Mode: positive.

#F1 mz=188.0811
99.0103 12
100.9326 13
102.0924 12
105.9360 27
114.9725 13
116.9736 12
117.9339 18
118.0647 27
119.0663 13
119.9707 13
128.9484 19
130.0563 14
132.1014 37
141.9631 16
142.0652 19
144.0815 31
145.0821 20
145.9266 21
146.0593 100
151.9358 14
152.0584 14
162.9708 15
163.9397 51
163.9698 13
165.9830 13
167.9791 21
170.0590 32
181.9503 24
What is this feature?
Ion formula probably C10H10N3O+. A better scan would help confirm this. Much of the strong signal is not assigned to this ion. RT = 0.8 min

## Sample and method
Organism: Homo sapiens
Acquired on: maXis
Preparation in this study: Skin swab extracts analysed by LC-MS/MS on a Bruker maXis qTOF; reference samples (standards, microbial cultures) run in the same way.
This injection: material: skin swab
Project: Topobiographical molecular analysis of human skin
